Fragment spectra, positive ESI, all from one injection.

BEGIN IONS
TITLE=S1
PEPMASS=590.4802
588.4592 9
587.4647 12
572.4720 19 C33H66NO4S+ loss of H2O
366.2678 26 C18H40NO4S+
353.2553 14
352.2503 61 C17H38NO4S+
349.2604 13
348.2576 51 C18H38NO3S+
335.2457 19
334.2411 100 C17H36NO3S+
329.1563 38
311.1476 9
266.2844 8 C18H36N+
255.1185 22
237.1070 11
211.0938 9
209.0779 10
197.0790 10
195.0985 16
183.0624 13
181.0831 16
137.0576 16
124.0058 24 C2H6NO3S+
123.1178 10 C9H15+
123.0806 21
123.0415 22
113.0597 10 C6H9O2+
95.0849 9 C7H11+
END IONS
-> Ion C33H68NO5S+, likely [M+H]+ of C33H67NO5S; structure open. Class: Fatty Acyls. (p = 0.98). RT = 9.8 min.
Structure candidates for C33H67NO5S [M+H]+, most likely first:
- 2-(hexadecanoylamino)-3-hydroxyheptadecane-1-sulfonic acid, CCCCCCCCCCCCCCCC(=O)NC(CS(=O)(=O)O)C(O)CCCCCCCCCCCCCC 22%
- CC(C)CCCCCCCCCCCCC(=O)NC(CS(=O)(=O)O)C(O)CCCCCCCCCCCC(C)C (in silico) 3%
- none of these 75%

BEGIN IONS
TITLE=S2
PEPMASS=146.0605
146.0601 22 C9H8NO+ precursor
129.0486 25
128.0500 100 C9H6N+ loss of H2O
123.0455 13
118.0640 16
117.0588 27
105.0429 5
103.0578 7
101.0395 7 C8H5+ loss of CH3NO
95.0511 7
91.0549 46 C7H7+ loss of C2HNO
77.0396 7 C6H5+ loss of C3H3NO
END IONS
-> Tentative composition C9H8NO+. This scan alone may not settle the call. (p = 0.75). RT = 0.8 min

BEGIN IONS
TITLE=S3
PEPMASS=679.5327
677.3260 4
540.5220 5
539.5182 35
538.5142 84
537.4874 100
536.5380 13 C35H70NO2+
351.1765 5
329.1568 7
326.3045 5 C20H40NO2+
323.1487 5
268.2631 5 C17H34NO+
255.1214 5
253.1061 5
239.2375 5 C16H31O+
237.1118 4 C13H17O4+
223.0947 5
209.0769 9
197.0782 5
181.0839 7
179.1069 5 C11H15O2+
177.0886 5
137.0588 6
123.1184 6
123.0802 9
123.0419 8
109.1024 4
97.0648 6 C6H9O+
95.0862 4 C7H11+
END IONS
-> A weak lead: PE-Cer 34:0;O3, C36H75N2O7P, [M+H]+. This scan alone may not settle the call. (p = 0.56). RT = 9.8 min

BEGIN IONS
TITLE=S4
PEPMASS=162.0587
162.0610 8
160.1337 14
146.0355 4
145.0313 9 C6H9O2S+ loss of NH3
132.0825 2
122.0054 2
121.0161 6
120.0812 2
120.0117 87 C3H6NO2S+ loss of C3H6
118.0499 3
117.0567 11
116.0535 68 C5H10NS+ loss of CH2O2
99.0261 7 C5H7S+ loss of CH5NO2
92.0168 7 C2H6NOS+ loss of C4H6O
88.0399 7 C3H6NO2+ loss of C3H6S
86.0972 4 C5H12N+ loss of CO2S
83.0520 2
79.0527 4
76.0029 3
74.0067 100 C2H4NS+ loss of C4H8O2
73.0279 2
73.0108 9 C3H5S+ loss of C3H7NO2
72.9364 2
70.0666 14
END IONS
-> [M+H]+ of C6H11NO2S; best candidate, uncertain: S-allyl-L-cysteine, C=CCSCC(N)C(=O)O. (p = 0.56). RT = 0.3 min.
Structure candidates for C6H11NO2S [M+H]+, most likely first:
- S-allyl-L-cysteine, C=CCSCC(N)C(=O)O 56%
- 6-methylthiomorpholine-3-carboxylic acid, CC1CNC(C(=O)O)CS1 5%
- 5-methylthiomorpholine-3-carboxylic acid, CC1CSCC(C(=O)O)N1 3%
- none of these 36%

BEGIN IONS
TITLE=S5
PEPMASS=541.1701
541.1721 81 C28H29O11+ precursor
523.1573 12 C28H27O10+ loss of H2O
499.1633 31 C26H27O10+ loss of C2H2O
422.1298 13
421.1287 28 C24H21O7+
404.1165 20
403.1167 100 C24H19O6+
390.1047 18
389.1028 52 C23H17O6+
379.1194 12 C22H19O6+
377.1382 12 C23H21O5+
376.1267 21
375.1248 63 C23H19O5+
362.1137 11
361.1086 37 C22H17O5+
347.0930 39 C21H15O5+
334.1204 16 C21H18O4+•
333.1107 46 C21H17O4+
331.0997 11
299.0894 12
295.1541 11 C16H23O5+
295.1175 13 C15H19O6+
257.0807 13 C15H13O4+
233.0815 48 C13H13O4+
209.0816 12
191.0715 25 C11H11O3+
145.0654 12 C10H9O+
138.0924 13
END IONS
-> Tentative composition C28H29O11+. (p = 0.67). RT = 3.8 min

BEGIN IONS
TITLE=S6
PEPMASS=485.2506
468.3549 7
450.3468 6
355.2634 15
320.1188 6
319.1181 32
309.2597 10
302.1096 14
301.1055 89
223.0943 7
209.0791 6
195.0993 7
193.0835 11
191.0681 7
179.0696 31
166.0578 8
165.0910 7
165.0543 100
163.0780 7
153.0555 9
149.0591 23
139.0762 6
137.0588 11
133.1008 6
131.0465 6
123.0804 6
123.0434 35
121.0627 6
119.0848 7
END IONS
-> Small ions: 153.0555 C8H9O3+, 133.1008 C10H13+. RT = 5.4 min

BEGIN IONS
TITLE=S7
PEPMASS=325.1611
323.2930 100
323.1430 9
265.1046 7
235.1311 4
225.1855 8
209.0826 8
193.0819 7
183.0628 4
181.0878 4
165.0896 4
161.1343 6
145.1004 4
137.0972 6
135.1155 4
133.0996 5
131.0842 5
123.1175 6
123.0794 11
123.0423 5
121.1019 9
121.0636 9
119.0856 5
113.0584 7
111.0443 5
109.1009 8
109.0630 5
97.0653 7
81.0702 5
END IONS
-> Small ions: 137.0972 C9H13O+, 123.1175 C9H15+, 109.1009 C8H13+, 97.0653 C6H9O+, 81.0702 C6H9+. RT = 8.5 min

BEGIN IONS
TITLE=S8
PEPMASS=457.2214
379.1879 22
351.1947 25 C23H27O3+
309.1118 82 C19H17O4+
307.2025 32
295.1346 27 C19H19O3+
283.0963 80 C17H15O4+
269.1317 23
265.0880 49
257.1537 20 C17H21O2+
255.1083 23
241.0841 51
227.1788 100 C17H23+
221.1299 20
211.1103 22
209.0766 28
185.1309 41
171.0814 20 C12H11O+
165.1017 24
159.0816 57 C11H11O+
151.0385 31 C8H7O3+
147.0796 20 C10H11O+
145.1011 21 C11H13+
145.0641 26 C10H9O+
143.0845 24
133.0658 29 C9H9O+
131.0858 24 C10H11+
121.0284 31 C7H5O2+
95.0495 69 C6H7O+
END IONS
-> Tentative composition C26H33O7+. (p = 0.54). RT = 4.8 min

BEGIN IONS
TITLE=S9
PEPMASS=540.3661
522.3571 16 C33H48NO4+ loss of H2O
505.3491 15
504.3450 25 C33H46NO3+ loss of 2 H2O
341.2805 15
339.2640 24
323.2751 12 C24H35+
321.2553 17
295.1121 7 C22H15O+
279.1187 7 C22H15+
237.1093 9
215.1802 11 C16H23+
213.1620 7
211.1494 8 C16H19+
209.0775 8
199.1479 8 C15H19+
183.0845 11
182.0809 100 C9H12NO3+
181.0835 10
166.0852 61 C9H12NO2+
165.0540 42 C9H9O3+
161.1316 7 C12H17+
159.1169 7 C12H15+
149.1327 7 C11H17+
147.1163 9 C11H15+
136.0753 34 C8H10NO+
135.1170 10 C10H15+
123.0415 17
120.0814 27 C8H10N+
END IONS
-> [M+H]+ of C33H49NO5; a weak lead is tyrosinolithocholic acid, CC(CCC(=O)NC(Cc1ccc(O)cc1)C(=O)O)C1CCC2C3CCC4CC(O)CCC4(C)C3CCC12C or something close to it. (p = 0.52). RT = 6.8 min.
Structure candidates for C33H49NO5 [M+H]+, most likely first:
- tyrosinolithocholic acid, CC(CCC(=O)NC(Cc1ccc(O)cc1)C(=O)O)C1CCC2C3CCC4CC(O)CCC4(C)C3CCC12C 32%
- CC(CCC(=O)NC(Cc1ccc(O)cc1)C(=O)O)C1CCC2C3C(O)CC4CCCCC4(C)C3CCC12C (in silico) 4%
- none of these 64%

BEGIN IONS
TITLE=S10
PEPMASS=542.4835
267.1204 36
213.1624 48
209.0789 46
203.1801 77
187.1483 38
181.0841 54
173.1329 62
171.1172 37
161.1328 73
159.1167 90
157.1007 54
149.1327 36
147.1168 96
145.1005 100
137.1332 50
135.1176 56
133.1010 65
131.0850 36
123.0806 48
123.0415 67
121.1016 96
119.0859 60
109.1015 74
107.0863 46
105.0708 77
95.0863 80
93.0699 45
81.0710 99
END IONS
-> Small ions: 173.1329 C13H17+, 171.1172 C13H15+, 161.1328 C12H17+, 159.1167 C12H15+, 157.1007 C12H13+, 149.1327 C11H17+, 147.1168 C11H15+, 137.1332 C10H17+, 135.1176 C10H15+, 133.1010 C10H13+, 131.0850 C10H11+, 119.0859 C9H11+, 109.1015 C8H13+, 107.0863 C8H11+, 105.0708 C8H9+, 95.0863 C7H11+, 93.0699 C7H9+, 81.0710 C6H9+. RT = 10.0 min

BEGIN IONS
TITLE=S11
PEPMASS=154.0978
152.0561 3
136.0140 17
135.0315 4
110.0351 29 C4H4N3O+ loss of C3H8
109.0780 4
108.0673 3
107.0739 3
98.0331 2
97.0616 2
96.0637 5
95.0609 100 C5H7N2+ loss of C2H5NO
92.0503 2
91.0556 4
83.0588 3
81.0084 2
END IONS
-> [M+H]+ of C7H11N3O; a weak lead is N-Acetylhistamine, CC(=O)NCCc1c[nH]cn1 or something close to it. (p = 0.55). RT = 0.3 min.
Structure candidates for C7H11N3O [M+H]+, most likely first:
- N-Acetylhistamine, CC(=O)NCCc1c[nH]cn1 46%
- none of these 54%

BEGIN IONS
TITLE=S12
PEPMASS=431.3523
431.3503 7 C28H47O3+ precursor
429.3718 6
219.1366 6 C14H19O2+
207.1022 6 C12H15O3+
205.1219 15 C13H17O2+
203.1054 6 C13H15O2+
201.1273 8 C14H17O+
193.0859 6 C11H13O3+
191.1080 18 C12H15O2+
179.1051 7
177.0906 20 C11H13O2+
175.1110 6 C12H15O+
167.0707 26 C9H11O3+
166.0948 11
165.0911 100 C10H13O2+
165.0548 10 C9H9O3+
163.1131 19
151.0751 13 C9H11O2+
149.0960 15 C10H13O+
139.0747 6 C8H11O2+
137.0966 11 C9H13O+
137.0598 8
124.0862 11
123.0809 11
109.1021 8 C8H13+
109.0656 5 C7H9O+
107.0853 6 C8H11+
97.0655 8 C6H9O+
END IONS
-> Tentative composition C28H47O3+. This scan alone may not settle the call. (p = 0.63). RT = 10.5 min.
Structure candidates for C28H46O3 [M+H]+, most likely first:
- CC1=C(C)C2=C(CCC(C)(CCCC(C)CCCC(C)CCCC(C)C)O2)C(=O)C1=O 6%
- CC(=CCC1=C(O)C(C)=C(C)C(=O)C1=O)CCCC(C)CCCC(C)CCCC(C)C 3%
- Cc1c(O)cc2c(c1C)OC(C)(CCCC(C)CCCC(C)CCCC(C)C)CC2=O 3%
- none of these 88%

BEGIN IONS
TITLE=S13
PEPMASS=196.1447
158.0530 5
148.1105 11
140.0462 67
139.0750 5
136.0439 8
135.0446 30
123.0809 13
121.1021 5
112.0858 15
110.0712 6 C5H8N3+ loss of C5H10O
107.0871 5
107.0488 35 C7H7O+ loss of C3H11N3
103.0560 5
95.0862 5 C7H11+
95.0605 100 C5H7N2+
93.0705 6 C7H9+
END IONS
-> Ion C10H18N3O+, likely [M+H]+ of C10H17N3O; structure open. (p = 0.89). RT = 0.8 min

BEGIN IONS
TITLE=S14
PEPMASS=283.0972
283.0985 16 C17H15O4+ precursor
266.0879 26
265.0860 100 C17H13O3+ loss of H2O
255.1029 11 C16H15O3+ loss of CO
250.0650 9
242.0879 12
241.0853 95 C15H13O3+ loss of C2H2O
240.0781 50 C15H12O3+•
239.1823 9
239.0707 11 C15H11O3+ loss of C2H4O
222.0664 10 C15H10O2+•
209.0929 12
198.0675 9
197.1325 9
197.0667 9
179.1057 9
177.0536 11 C10H9O3+
163.1096 9
163.0441 9
151.0399 30 C8H7O3+
133.0656 26 C9H9O+
123.0820 17
121.0284 14 C7H5O2+
119.0841 12
115.0554 13 C9H7+
109.1028 10
105.0703 22 C8H9+
97.0673 12
END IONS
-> Ion C17H15O4+, likely [M+H]+ of C17H14O4; structure open. (p = 0.79). RT = 4.3 min

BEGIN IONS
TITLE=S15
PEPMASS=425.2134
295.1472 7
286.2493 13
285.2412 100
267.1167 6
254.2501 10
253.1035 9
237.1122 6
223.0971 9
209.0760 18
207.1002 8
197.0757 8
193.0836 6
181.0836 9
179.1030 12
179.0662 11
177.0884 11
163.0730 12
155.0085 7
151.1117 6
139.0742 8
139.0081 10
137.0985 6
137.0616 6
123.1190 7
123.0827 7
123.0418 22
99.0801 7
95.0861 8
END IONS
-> Small ions: 95.0861 C7H11+. RT = 6.3 min

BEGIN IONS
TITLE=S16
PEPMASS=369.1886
367.2038 16
367.1701 15
255.1192 21 C11H20NaO5+
237.1095 30 C11H18NaO4+
223.0938 23 C10H16NaO4+
209.0786 26
195.1008 19 C11H15O3+
183.0625 17 C7H12NaO4+
181.0826 23 C8H14NaO3+
179.1081 22
177.1259 17 C10H18NaO+
159.1145 21
151.0751 21 C9H11O2+
139.0753 15 C8H11O2+
137.0950 20
135.0810 14 C9H11O+
125.0939 16 C6H14NaO+
124.0867 27
123.0809 100
123.0414 24
121.1006 28
121.0638 28 C8H9O+
111.0806 18 C7H11O+
109.1016 28 C8H13+
109.0656 17 C7H9O+
107.0866 21 C8H11+
97.0658 39 C6H9O+
95.0858 26 C7H11+
END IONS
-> Tentative composition C17H30NaO7+. This ion alone may not settle the call. (p = 0.52). RT = 11.3 min

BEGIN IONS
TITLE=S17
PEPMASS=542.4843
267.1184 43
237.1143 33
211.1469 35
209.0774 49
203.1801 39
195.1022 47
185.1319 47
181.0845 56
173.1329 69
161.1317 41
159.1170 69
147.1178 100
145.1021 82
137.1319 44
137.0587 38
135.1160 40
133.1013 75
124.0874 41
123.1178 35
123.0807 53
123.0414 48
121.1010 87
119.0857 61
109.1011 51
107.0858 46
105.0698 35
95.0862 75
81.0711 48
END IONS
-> Small ions: 173.1329 C13H17+, 159.1170 C12H15+, 147.1178 C11H15+, 145.1021 C11H13+, 137.1319 C10H17+, 133.1013 C10H13+, 123.1178 C9H15+, 119.0857 C9H11+, 109.1011 C8H13+, 107.0858 C8H11+, 105.0698 C8H9+, 95.0862 C7H11+. RT = 10.5 min

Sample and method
Species named by the depositors: Homo sapiens
Instrument: maXis
Extract: ethanol
Method: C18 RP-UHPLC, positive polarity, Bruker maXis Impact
Data set: CIAO C18-LC-MS/MS Positive Polarity
Repository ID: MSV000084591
